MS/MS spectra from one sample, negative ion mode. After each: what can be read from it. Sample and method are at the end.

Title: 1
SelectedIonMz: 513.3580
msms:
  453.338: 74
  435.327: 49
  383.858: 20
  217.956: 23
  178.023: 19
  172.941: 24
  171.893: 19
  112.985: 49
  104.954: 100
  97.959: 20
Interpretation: Ion formula probably C32H49O5-. This scan alone may not settle the call. Some main peaks are unassigned, so the spectrum may be mixed. The spectrum may be mixed. Elutes at 366 s. Collision energy 30.

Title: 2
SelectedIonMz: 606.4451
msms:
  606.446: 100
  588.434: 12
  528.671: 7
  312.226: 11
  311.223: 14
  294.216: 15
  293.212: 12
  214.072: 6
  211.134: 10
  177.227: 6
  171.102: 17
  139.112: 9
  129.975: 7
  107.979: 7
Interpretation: Ion formula probably C36H61O7-. What was isolated is the M+1 isotope of that ion. Elutes at 368 s. Collision energy 30.

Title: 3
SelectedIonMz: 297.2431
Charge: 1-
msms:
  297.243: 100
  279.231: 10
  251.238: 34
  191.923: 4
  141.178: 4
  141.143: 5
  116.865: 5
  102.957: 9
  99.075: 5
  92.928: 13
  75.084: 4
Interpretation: Ion formula probably C18H33O3-. Elutes at 368 s. Collision energy 30.

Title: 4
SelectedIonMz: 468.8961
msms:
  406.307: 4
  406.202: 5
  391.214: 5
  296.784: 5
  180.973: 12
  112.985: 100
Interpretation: Likely inorganic or metal-containing ion. Confidence 0.65. Elutes at 368 s. Collision energy 30.

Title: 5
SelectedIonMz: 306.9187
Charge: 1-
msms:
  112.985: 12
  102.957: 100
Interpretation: Likely inorganic or metal-containing ion. Confidence 0.65. Elutes at 366 s. Collision energy 30.

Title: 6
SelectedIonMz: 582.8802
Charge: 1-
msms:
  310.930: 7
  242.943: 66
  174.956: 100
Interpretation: Likely inorganic or metal-containing ion. Confidence 0.80. Elutes at 366 s. Collision energy 30.

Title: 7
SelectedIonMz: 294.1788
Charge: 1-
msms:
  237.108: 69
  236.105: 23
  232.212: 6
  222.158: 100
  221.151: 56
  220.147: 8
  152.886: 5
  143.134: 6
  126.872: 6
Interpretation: The ion is C17H25O4-. What was isolated is the M+1 isotope of that ion. Elutes at 369 s. Collision energy 30.

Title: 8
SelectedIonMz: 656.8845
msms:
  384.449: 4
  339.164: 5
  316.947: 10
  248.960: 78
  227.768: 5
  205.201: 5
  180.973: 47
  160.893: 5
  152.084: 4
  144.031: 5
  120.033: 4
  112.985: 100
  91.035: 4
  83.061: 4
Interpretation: Likely inorganic or metal-containing ion. Confidence 0.80. Elutes at 366 s. Collision energy 30.

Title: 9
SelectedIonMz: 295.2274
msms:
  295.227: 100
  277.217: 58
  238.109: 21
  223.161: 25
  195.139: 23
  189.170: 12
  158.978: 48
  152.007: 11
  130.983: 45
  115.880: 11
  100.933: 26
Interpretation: The ion is C18H31O3-. Some main peaks are unassigned, so the spectrum may be mixed. Elutes at 368 s. Collision energy 30.

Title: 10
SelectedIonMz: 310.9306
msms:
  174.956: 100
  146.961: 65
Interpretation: Likely inorganic or metal-containing ion. Confidence 0.65. The spectrum may be mixed. Elutes at 366 s. Collision energy 30.

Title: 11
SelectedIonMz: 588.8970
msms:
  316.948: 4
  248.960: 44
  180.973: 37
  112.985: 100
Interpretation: Likely inorganic or metal-containing ion. Confidence 0.80. Elutes at 364 s. Collision energy 30.

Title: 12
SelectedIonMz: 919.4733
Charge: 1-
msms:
  561.524: 6  # C37H69O3-
  431.219: 14  # C21H36O7P-
  420.254: 5
  375.112: 5
  273.700: 5
  201.856: 5
  152.995: 100  # C3H6O5P-
  136.104: 5
  124.859: 6
  78.959: 6  # O3P-
Interpretation: Ion formula probably C45H77O15P2-. Confidence 0.72. Elutes at 370 s. Collision energy 30.

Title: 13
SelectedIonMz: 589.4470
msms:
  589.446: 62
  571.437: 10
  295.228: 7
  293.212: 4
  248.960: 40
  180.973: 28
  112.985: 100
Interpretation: Ion formula probably C36H61O6-. This ion alone may not settle the call. Some main peaks are unassigned, so the spectrum may be mixed. The spectrum may be mixed. Elutes at 368 s. Collision energy 30.

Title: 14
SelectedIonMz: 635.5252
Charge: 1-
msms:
  279.233: 100  # C18H31O2-
  274.870: 5
  258.851: 6
  226.965: 5
  157.088: 5
  124.015: 5
  110.991: 5
  99.003: 5
Interpretation: Ion formula probably C39H71O6-. Confidence 0.81. Elutes at 365 s. Collision energy 30.

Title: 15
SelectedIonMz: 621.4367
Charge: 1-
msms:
  311.223: 94  # C18H31O4-
  309.208: 21  # C18H29O4-
  293.213: 71  # C18H29O3-
  291.196: 66  # C18H27O3-
  247.207: 19  # C17H27O-
  211.134: 31  # C12H19O3-
  209.118: 35  # C12H17O3-
  193.123: 25  # C12H17O2-
  185.118: 31  # C10H17O3-
  171.102: 100  # C9H15O3-
  163.112: 16  # C11H15O-
  155.107: 40  # C9H15O2-
  139.112: 38  # C9H15O-
  137.097: 22  # C9H13O-
Interpretation: The ion is C36H61O8-. This scan alone may not settle the call. Confidence 0.92. Elutes at 364 s. Collision energy 30.

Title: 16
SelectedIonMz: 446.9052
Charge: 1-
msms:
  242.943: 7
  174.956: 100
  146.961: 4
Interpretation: Likely inorganic or metal-containing ion. This scan alone may not settle the call. Confidence 0.78. Elutes at 368 s. Collision energy 30.

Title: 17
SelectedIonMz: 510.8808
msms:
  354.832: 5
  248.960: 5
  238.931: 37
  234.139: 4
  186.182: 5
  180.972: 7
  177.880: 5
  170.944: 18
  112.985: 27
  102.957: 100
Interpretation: Likely inorganic or metal-containing ion. Confidence 0.80. Elutes at 365 s. Collision energy 30.

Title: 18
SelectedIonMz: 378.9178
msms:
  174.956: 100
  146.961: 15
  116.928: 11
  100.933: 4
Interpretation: Likely inorganic or metal-containing ion. This scan alone may not settle the call. Confidence 0.78. The spectrum may be mixed. Elutes at 367 s. Collision energy 30.

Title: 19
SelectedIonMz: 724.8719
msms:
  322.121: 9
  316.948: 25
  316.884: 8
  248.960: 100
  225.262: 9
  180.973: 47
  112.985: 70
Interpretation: Reads as salt cluster ion (C11H7O18F6Na8-). Confidence 0.87. Elutes at 369 s. Collision energy 30.

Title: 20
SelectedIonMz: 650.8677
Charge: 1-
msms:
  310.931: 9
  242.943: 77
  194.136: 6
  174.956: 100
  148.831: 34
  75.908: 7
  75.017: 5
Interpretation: Likely inorganic or metal-containing ion. Confidence 0.80. Elutes at 369 s. Collision energy 30.

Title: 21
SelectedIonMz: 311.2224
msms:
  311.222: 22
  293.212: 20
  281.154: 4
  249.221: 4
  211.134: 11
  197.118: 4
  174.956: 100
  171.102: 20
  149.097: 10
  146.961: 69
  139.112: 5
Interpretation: Ion formula probably C18H31O4-. Some main peaks are unassigned, so the spectrum may be mixed. Elutes at 370 s. Collision energy 30.

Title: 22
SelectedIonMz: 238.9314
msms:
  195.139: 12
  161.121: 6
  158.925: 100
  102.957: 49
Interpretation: Likely inorganic or metal-containing ion. This scan alone may not settle the call. Confidence 0.78. Elutes at 367 s. Collision energy 30.

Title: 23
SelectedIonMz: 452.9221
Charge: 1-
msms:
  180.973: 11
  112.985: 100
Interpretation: Reads as salt cluster ion (C7H7O14Na6-). Confidence 0.96. Elutes at 369 s. Collision energy 30.

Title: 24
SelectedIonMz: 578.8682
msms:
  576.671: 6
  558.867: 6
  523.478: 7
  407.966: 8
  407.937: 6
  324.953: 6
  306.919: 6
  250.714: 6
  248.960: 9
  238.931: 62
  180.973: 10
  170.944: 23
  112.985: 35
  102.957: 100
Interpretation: Likely inorganic or metal-containing ion. Confidence 0.80. Elutes at 368 s. Collision energy 30.

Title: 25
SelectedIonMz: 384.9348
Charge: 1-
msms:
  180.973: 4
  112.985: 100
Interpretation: Reads as salt cluster ion (C6O6F9Na2-). Confidence 0.96. Elutes at 369 s. Collision energy 30.

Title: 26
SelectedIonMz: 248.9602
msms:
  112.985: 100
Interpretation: Likely inorganic or metal-containing ion. Confidence 0.65. Elutes at 364 s. Collision energy 30.

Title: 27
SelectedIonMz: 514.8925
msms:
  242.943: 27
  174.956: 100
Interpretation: Likely inorganic or metal-containing ion. This scan alone may not settle the call. Confidence 0.78. Elutes at 366 s. Collision energy 30.

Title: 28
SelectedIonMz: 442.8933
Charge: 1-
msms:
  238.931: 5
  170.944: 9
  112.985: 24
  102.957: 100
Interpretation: Likely inorganic or metal-containing ion. Confidence 0.80. Elutes at 369 s. Collision energy 30.

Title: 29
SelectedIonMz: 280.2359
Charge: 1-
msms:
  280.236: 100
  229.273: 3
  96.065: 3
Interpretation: Ion formula probably C18H31O2-. What was isolated is the M+1 isotope of that ion. Elutes at 364 s. Collision energy 30.

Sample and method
Organism or sample type: Helicoverpa armigera
Mass spectrometer: Thermo Fusion Tribrid Orbitrap
Study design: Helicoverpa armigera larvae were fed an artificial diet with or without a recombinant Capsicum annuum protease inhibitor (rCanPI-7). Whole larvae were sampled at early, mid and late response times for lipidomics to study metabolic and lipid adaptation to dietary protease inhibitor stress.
Sample: method: negative mode; medium: artificial diet; material: whole larvae; treatment: artificial diet (control); time: early response (0.5-6 h)
Project: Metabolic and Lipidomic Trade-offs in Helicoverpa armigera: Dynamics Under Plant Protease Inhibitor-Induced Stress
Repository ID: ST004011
